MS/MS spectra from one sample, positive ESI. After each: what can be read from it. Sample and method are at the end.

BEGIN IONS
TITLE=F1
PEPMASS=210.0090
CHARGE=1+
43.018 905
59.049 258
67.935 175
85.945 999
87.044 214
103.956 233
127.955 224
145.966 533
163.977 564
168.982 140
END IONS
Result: Reads as iron adduct ion (FeC7H10N2O2+). Elutes at 38 s. Collision energy 35.

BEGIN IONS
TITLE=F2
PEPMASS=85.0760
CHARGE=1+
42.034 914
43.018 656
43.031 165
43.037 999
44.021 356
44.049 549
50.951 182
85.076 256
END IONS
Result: Composition C4H9N2+; not identified further. Much of the strong signal is not assigned to this ion. Elutes at 246 s. Collision energy 35.

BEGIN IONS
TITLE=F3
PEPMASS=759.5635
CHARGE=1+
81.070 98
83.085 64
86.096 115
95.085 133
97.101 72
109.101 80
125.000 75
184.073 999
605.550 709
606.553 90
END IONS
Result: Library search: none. Tentative formulas, best first: C41H80N2O8P+ (95% of fragment height). Fragments with one fitting formula: 109.101 C8H13+, 97.101 C7H13+, 95.085 C7H11+, 86.096 C5H12N+, 81.070 C6H9+. Elutes at 99 s. Collision energy 35.

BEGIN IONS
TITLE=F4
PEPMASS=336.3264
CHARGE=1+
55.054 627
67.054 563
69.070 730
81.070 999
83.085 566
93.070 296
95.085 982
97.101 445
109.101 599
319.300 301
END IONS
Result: Tentatively the lipid FA 22:2 amide (C22H41NO, [M+H]+). Elutes at 69 s. Collision energy 35.

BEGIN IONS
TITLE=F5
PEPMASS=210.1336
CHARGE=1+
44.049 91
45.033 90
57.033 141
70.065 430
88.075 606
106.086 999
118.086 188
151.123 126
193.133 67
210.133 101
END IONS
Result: [M+H]+ of C8H19NO5, probably bis-tris, OCCN(CCO)C(CO)(CO)CO. Likely class: Organonitrogen compounds. Elutes at 343 s. Collision energy 35.
Ranked candidates for C8H19NO5 [M+H]+: bis-tris, OCCN(CCO)C(CO)(CO)CO: 0.74 | none of these: 0.26

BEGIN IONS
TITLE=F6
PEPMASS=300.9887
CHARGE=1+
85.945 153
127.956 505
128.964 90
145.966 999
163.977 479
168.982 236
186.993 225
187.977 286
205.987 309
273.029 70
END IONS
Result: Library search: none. Tentative formulas, best first: C8H7N4O5P2+ (74% of fragment height). Elutes at 8 s. Collision energy 35.

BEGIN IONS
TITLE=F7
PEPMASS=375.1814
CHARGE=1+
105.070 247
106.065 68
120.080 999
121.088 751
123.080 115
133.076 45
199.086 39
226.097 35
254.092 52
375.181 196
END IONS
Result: Ion C22H23N4O2+, likely [M+H]+ of C22H22N4O2; structure open. Elutes at 64 s. Collision energy 35.
Ranked candidates for C22H22N4O2 [M+H]+: 4,6-bis[(2,4-dimethylphenyl)diazenyl]benzene-1,3-diol, Cc1ccc(N=Nc2cc(N=Nc3ccc(C)cc3C)c(O)cc2O)c(C)c1: 0.10 | Cc1ccc(NN=c2ccc(=O)c(=NNc3ccc(C)cc3C)c2=O)c(C)c1: 0.10 | none of these: 0.80

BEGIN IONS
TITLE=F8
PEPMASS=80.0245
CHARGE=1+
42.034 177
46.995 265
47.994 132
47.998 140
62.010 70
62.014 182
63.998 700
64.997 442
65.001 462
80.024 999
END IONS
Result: Best ion formula, uncertain: C2H7OS+. What was isolated is the M+1 isotope of that ion. Elutes at 108 s. Collision energy 35.

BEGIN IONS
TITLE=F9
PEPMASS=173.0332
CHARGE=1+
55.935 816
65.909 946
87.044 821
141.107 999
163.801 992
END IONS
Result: Reads as inorganic or metal-containing ion. Elutes at 468 s. Collision energy 35.

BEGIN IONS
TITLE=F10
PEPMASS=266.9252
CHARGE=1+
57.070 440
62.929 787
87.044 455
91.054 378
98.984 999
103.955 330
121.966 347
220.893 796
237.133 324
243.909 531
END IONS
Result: Reads as inorganic or metal-containing ion. Elutes at 255 s. Collision energy 35.

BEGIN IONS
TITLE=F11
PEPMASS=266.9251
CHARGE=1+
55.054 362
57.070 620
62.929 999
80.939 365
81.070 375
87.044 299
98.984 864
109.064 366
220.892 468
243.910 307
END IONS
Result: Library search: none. No formula scored well. Fragments with one fitting formula: 57.070 C4H9+, 55.054 C4H7+. Elutes at 276 s. Collision energy 35.

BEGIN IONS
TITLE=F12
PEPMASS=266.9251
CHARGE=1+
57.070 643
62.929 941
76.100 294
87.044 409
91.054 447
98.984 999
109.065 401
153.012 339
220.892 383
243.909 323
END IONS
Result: Reads as inorganic or metal-containing ion. The spectrum may be mixed. Elutes at 53 s. Collision energy 35.

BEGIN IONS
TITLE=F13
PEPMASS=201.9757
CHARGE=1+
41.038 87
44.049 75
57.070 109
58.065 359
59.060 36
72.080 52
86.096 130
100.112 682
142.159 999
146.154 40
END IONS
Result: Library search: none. No formula scored well. The spectrum may be mixed. Elutes at 446 s. Collision energy 35.

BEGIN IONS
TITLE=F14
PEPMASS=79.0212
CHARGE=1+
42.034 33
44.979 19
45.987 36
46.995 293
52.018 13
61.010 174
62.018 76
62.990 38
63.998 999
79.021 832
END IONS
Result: [M+H]+ of C2H6OS, probably Dimethyl sulfoxide, C[S+](C)[O-]. Elutes at 139 s. Collision energy 35.
Ranked candidates for C2H6OS [M+H]+: Dimethyl sulfoxide, C[S+](C)[O-]: 0.78 | none of these: 0.22

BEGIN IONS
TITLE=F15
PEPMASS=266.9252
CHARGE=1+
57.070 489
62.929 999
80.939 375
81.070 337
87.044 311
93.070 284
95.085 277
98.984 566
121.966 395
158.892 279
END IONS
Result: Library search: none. No formula scored well. Fragments with one fitting formula: 57.070 C4H9+. Elutes at 126 s. Collision energy 35.

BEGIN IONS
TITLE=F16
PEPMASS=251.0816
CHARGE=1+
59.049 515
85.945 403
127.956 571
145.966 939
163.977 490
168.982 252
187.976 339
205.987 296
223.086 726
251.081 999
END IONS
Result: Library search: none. No formula scored well. Neutral losses: CO to 223.086. Fragments with one fitting formula: 59.049 C3H7O+. Elutes at 63 s. Collision energy 35.

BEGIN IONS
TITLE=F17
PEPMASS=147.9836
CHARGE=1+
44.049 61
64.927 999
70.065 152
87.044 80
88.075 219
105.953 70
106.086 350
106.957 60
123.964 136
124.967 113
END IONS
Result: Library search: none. No formula scored well. Elutes at 399 s. Collision energy 35.

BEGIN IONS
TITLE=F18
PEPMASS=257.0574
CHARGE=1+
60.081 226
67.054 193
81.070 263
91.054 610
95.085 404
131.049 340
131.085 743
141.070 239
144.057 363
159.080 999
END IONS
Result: Best ion formula, uncertain: C11H14O5P+. Elutes at 68 s. Collision energy 35.

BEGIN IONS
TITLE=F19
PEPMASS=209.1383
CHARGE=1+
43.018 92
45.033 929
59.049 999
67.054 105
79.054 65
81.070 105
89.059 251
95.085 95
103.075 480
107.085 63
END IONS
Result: [M+H]+ of C9H20O5; best candidate, uncertain: COCCOCCOCCOCCO. Likely class: Organooxygen compounds. Elutes at 87 s. Collision energy 35.
Ranked candidates for C9H20O5 [M+H]+: COCCOCCOCCOCCO: 0.58 | none of these: 0.42

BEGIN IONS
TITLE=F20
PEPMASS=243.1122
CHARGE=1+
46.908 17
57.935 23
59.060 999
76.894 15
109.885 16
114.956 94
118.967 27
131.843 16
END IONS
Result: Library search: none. Tentative formulas, best first: C14H15N2O2+ (47% of fragment height). Fragments with one fitting formula: 59.060 C2H7N2+. Elutes at 496 s. Collision energy 35.

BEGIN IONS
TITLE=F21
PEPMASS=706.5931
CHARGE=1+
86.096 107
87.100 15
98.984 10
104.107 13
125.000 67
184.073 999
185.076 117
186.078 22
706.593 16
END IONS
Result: Composition C39H82N2O6P+; not identified further. Likely class: Sphingolipids. What was isolated is the M+1 isotope of that ion. Elutes at 77 s. Collision energy 35.

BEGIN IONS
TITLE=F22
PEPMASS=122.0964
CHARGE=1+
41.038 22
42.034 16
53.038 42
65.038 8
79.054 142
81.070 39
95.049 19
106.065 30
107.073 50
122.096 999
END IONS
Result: [M+H]+ of C8H11N; best candidate, uncertain: 2,4,6-Trimethylpyridine, Cc1cc(C)nc(C)c1. Likely class: Pyridines and derivatives. Elutes at 348 s. Collision energy 35.
Ranked candidates for C8H11N [M+H]+: 2,4,6-Trimethylpyridine, Cc1cc(C)nc(C)c1: 0.50 | 2,3,6-trimethylpyridine, Cc1ccc(C)c(C)n1: 0.06 | none of these: 0.44

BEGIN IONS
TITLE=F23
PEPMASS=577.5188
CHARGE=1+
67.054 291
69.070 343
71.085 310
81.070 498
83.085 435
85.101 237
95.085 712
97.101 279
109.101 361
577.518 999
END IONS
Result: Best ion formula, uncertain: C37H69O4+. Elutes at 180 s. Collision energy 35.

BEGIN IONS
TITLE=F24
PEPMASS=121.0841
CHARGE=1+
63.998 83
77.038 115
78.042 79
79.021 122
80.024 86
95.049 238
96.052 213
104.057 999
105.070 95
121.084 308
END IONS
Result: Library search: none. No formula scored well. Neutral losses: NH3 to 104.057. Elutes at 93 s. Collision energy 35.

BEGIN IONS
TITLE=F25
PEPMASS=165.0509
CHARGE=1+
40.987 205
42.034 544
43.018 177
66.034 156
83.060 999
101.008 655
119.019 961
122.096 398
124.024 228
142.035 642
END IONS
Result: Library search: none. No formula scored well. Fragments with one fitting formula: 43.018 C2H3O+. Elutes at 451 s. Collision energy 35.

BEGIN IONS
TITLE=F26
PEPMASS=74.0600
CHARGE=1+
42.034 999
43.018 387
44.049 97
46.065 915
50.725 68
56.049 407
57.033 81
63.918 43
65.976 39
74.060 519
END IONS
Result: Ion C3H8NO+, likely [M+H]+ of C3H7NO; structure open. The spectrum may be mixed. Elutes at 89 s. Collision energy 35.
Ranked candidates for C3H7NO [M+H]+: Aminoacetone, CC(=O)CN: 0.30 | N-Methylacetamide, CNC(C)=O: 0.13 | 2-(methylamino)acetaldehyde, CNCC=O: 0.08 | 1-methylaziridin-2-ol, CN1CC1O: 0.04 | Alaninal, CC(N)C=O: 0.04 | none of these: 0.41

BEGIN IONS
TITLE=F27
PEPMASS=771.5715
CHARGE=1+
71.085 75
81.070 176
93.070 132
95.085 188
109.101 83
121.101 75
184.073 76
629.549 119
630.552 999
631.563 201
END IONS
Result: Composition C43H81NO8P+; not identified further. What was isolated is the M+1 isotope of that ion. Elutes at 367 s. Collision energy 35.

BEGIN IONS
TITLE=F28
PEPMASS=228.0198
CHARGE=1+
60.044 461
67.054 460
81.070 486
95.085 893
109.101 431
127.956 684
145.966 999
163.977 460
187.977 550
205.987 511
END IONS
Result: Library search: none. No formula scored well. The spectrum may be mixed. Elutes at 372 s. Collision energy 35.

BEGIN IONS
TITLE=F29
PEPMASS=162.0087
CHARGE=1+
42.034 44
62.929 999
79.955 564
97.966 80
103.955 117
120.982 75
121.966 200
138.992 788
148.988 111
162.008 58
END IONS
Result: Reads as inorganic or metal-containing ion. Elutes at 444 s. Collision energy 35.

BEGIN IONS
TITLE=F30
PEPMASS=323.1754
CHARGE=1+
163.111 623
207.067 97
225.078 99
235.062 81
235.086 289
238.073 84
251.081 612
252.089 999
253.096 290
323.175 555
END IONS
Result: [M+H]+ of C20H22N2O2; a weak lead is 1-(methylamino)-4-(pentylamino)anthracene-9,10-dione, CCCCCNc1ccc(NC)c2c1C(=O)c1ccccc1C2=O or something close to it. Likely class: Anthracenes. Elutes at 63 s. Collision energy 35.
Ranked candidates for C20H22N2O2 [M+H]+: 1-(methylamino)-4-(pentylamino)anthracene-9,10-dione, CCCCCNc1ccc(NC)c2c1C(=O)c1ccccc1C2=O: 0.30 | none of these: 0.70

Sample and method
Sample origin: Homo sapiens
Mass spectrometer: Thermo Orbitrap Fusion Lumos Tribrid
Health: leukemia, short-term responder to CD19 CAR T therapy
Material: CAR-T cells
Method: HILIC positive mode
Treatment: rapamycin (mTOR inhibitor)
Sample: outcome: Short term responders
Dataset: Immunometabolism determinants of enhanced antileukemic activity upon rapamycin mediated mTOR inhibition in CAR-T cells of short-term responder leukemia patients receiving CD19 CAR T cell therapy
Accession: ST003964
